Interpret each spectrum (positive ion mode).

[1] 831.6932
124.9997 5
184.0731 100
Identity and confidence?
C47H96N2O7P+; most likely C47H95N2O7P as [M+H]+. No structure assigned. RT 22.5 min.
Peaks: 124.9997: C2H6O4P+; 184.0731: C5H15NO4P+

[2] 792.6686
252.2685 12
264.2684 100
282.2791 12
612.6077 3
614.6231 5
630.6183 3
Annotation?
Probably HexCer 42:2;O2, C48H91NO8, as [M+H-H2O]+. RT 23.4 min.
Peaks: 252.2685: C17H34N+; 264.2684: C18H34N+; 282.2791: C18H36NO+; 614.6231: C42H80NO+

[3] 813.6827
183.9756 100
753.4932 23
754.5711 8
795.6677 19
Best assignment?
Ion formula probably C47H94N2O6P+. A better scan would help confirm this. RT 23.6 min.

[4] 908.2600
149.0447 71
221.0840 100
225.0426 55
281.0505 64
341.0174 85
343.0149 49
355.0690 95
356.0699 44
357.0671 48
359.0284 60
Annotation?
Fragments with one fitting formula: 149.0447 C5H9O5+. RT 24.1 min.

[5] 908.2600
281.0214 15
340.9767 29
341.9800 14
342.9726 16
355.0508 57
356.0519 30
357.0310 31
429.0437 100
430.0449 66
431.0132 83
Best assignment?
Reads as siloxane background ion. A better scan would help confirm this. RT 24.0 min.

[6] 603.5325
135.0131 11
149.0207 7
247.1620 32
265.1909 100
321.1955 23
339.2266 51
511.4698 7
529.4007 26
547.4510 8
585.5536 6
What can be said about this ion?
Composition C39H71O4+; not identified further. A better scan would help confirm this. Much of the strong signal is not assigned to this ion. RT 23.3 min.

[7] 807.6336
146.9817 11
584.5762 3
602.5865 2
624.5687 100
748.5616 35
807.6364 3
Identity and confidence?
Tentatively the lipid SM 40:2;O2 (C45H89N2O6P, [M+Na]+). RT 22.4 min.
Peaks: 146.9817: C2H5NaO4P+; 748.5616: C42H80NNaO6P+ (C3H9N lost); 807.6364: precursor

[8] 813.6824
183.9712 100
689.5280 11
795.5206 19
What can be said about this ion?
Ion formula probably C47H94N2O6P+. A better scan would help confirm this. Much of the strong signal is not assigned to this ion. RT 23.0 min.

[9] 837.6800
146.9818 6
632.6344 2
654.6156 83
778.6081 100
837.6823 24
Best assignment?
Probably SM 42:1;O2, C47H95N2O6P, as [M+Na]+. RT 24.3 min.
Peaks: 146.9818: C2H5NaO4P+; 778.6081: C44H86NNaO6P+ (C3H9N lost); 837.6823: precursor

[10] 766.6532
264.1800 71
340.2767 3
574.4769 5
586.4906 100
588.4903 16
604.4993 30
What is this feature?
Composition C46H88NO7+; not identified further. A better scan would help confirm this. Much of the strong signal is not assigned to this ion. RT 23.5 min.

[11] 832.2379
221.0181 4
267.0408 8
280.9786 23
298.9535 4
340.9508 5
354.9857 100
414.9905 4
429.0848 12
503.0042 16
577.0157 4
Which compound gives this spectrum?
Reads as siloxane background ion. A better scan would help confirm this. RT 23.5 min.

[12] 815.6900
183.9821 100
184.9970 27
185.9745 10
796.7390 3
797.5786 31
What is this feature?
Ion formula probably C47H94N2O6P+. The selected precursor is its M+2 isotope peak. RT 23.1 min.

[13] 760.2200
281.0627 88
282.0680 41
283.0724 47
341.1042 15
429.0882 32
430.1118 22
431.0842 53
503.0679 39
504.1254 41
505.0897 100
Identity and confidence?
Reads as siloxane background ion. A better scan would help confirm this. RT 22.6 min.

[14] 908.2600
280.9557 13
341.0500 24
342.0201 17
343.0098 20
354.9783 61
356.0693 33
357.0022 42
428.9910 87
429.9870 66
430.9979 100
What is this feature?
Reads as siloxane background ion. A better scan would help confirm this. RT 24.1 min.

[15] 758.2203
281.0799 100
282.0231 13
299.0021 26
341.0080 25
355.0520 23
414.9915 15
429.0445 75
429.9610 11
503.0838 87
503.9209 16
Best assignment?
Reads as siloxane background ion. A better scan would help confirm this. RT 22.6 min.

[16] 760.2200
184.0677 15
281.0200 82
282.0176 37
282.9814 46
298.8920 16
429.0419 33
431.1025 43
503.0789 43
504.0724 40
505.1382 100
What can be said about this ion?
Reads as siloxane background ion. A better scan would help confirm this. RT 22.8 min.

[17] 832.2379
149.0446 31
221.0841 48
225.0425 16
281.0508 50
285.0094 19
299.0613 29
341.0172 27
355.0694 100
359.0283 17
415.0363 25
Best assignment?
Fragments with one fitting formula: 149.0446 C5H9O5+. RT 23.5 min.

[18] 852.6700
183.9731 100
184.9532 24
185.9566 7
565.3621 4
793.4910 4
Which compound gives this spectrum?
Ion formula probably C50H93NO7P+. The selected precursor is its M+2 isotope peak. RT 22.9 min.

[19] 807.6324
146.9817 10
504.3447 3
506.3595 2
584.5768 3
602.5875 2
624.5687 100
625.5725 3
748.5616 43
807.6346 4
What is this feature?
Tentatively the lipid SM 40:2;O2 (C45H89N2O6P, [M+Na]+). RT 22.0 min.
Peaks: 146.9817: C2H5NaO4P+; 748.5616: C42H80NNaO6P+ (C3H9N lost); 807.6346: precursor

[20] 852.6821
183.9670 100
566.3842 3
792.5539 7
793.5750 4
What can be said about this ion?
Ion formula probably C50H95NO7P+. A better scan would help confirm this. Much of the strong signal is not assigned to this ion. RT 23.9 min.

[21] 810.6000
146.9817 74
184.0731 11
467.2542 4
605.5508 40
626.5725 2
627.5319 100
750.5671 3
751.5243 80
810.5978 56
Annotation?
Tentatively the lipid PC 38:4 (C46H85NO8P, [M]+). A better scan would help confirm this. RT 22.1 min.
Peaks: 184.0731: C5H15NO4P+; 605.5508: C39H73O4+; 627.5319: C41H71O4+; 751.5243: C43H76O8P+ (C3H9N lost); 810.5978: precursor

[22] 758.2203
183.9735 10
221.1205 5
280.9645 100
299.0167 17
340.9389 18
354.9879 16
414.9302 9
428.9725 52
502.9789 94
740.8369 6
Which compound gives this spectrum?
Reads as siloxane background ion. A better scan would help confirm this. RT 22.8 min.

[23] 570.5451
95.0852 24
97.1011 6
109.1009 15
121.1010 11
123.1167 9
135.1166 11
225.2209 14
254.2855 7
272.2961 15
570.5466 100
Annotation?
Fragments with one fitting formula: 135.1166 C10H15+, 123.1167 C9H15+, 121.1010 C9H13+, 109.1009 C8H13+, 97.1011 C7H13+, 95.0852 C7H11+. RT 22.6 min.

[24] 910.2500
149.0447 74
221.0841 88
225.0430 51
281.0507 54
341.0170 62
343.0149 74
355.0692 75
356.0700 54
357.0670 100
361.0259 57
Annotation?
Fragments with one fitting formula: 149.0447 C5H9O5+. RT 24.0 min.

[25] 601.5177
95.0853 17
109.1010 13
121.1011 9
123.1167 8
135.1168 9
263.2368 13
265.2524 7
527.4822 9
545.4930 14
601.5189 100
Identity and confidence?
Ion formula probably C39H69O4+. RT 22.4 min.
Peaks: 95.0853: C7H11+; 109.1010: C8H13+; 121.1011: C9H13+; 123.1167: C9H15+; 135.1168: C10H15+; 263.2368: C18H31O+; 265.2524: C18H33O+; 527.4822: C36H63O2+ (C3H6O2 lost); 545.4930: C36H65O3+ (C3H4O lost); 601.5189: precursor

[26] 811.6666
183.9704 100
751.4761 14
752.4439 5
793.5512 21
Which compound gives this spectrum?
Ion formula probably C47H92N2O6P+. A better scan would help confirm this. Much of the strong signal is not assigned to this ion. RT 22.4 min.

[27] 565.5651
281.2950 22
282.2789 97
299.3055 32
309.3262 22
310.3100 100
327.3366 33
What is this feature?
Likely N-[2-(hexadecanoylamino)ethyl]octadecanamide, CCCCCCCCCCCCCCCCCC(=O)NCCNC(=O)CCCCCCCCCCCCCCC or a close isomer (C36H72N2O2, [M+H]+). RT 22.8 min.
Peaks: 281.2950: C18H37N2+; 282.2789: C18H36NO+; 299.3055: C18H39N2O+; 309.3262: C20H41N2+; 310.3100: C20H40NO+; 327.3366: C20H43N2O+
Structure candidates for C36H72N2O2 [M+H]+, most likely first: N-[2-(hexadecanoylamino)ethyl]octadecanamide, CCCCCCCCCCCCCCCCCC(=O)NCCNC(=O)CCCCCCCCCCCCCCC 73%; something else 27%

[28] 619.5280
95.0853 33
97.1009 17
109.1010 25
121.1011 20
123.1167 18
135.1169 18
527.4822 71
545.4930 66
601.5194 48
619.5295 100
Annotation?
C39H71O5+; most likely C39H70O5 as [M+H]+. No structure assigned. RT 22.4 min.
Peaks: 95.0853: C7H11+; 97.1009: C7H13+; 109.1010: C8H13+; 121.1011: C9H13+; 123.1167: C9H15+; 135.1169: C10H15+; 527.4822: C36H63O2+ (C3H8O3 lost); 545.4930: C36H65O3+ (C3H6O2 lost); 601.5194: C39H69O4+ (H2O lost); 619.5295: precursor

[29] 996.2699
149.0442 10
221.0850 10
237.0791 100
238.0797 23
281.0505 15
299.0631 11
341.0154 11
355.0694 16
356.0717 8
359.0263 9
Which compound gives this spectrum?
Fragments with one fitting formula: 149.0442 C5H9O5+. RT 23.7 min.

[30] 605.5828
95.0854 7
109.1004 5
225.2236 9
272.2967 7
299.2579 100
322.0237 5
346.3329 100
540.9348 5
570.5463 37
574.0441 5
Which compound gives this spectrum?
Reads as inorganic or metal-containing ion. A better scan would help confirm this. RT 22.6 min.

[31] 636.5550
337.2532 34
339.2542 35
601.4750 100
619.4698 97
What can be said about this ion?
Composition C39H74NO5+; not identified further. A better scan would help confirm this. Much of the strong signal is not assigned to this ion. RT 22.5 min.

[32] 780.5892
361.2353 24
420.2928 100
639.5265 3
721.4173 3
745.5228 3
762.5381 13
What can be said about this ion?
Ion formula probably C45H83NO7P+. A better scan would help confirm this. RT 23.1 min.

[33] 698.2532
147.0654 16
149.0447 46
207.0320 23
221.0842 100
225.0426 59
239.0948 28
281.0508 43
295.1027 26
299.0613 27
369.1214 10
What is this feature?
Fragments with one fitting formula: 149.0447 C5H9O5+, 147.0654 C6H11O4+. RT 23.0 min.

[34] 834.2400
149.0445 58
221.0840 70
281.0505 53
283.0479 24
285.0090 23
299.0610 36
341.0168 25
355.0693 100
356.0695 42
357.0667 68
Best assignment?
Fragments with one fitting formula: 149.0445 C5H9O5+. RT 23.5 min.

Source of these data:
Source: Homo sapiens
MS platform: LTQ Velos ETD
Material: blood plasma
Method: LC-MS/MS lipidomics, positive mode
Clinical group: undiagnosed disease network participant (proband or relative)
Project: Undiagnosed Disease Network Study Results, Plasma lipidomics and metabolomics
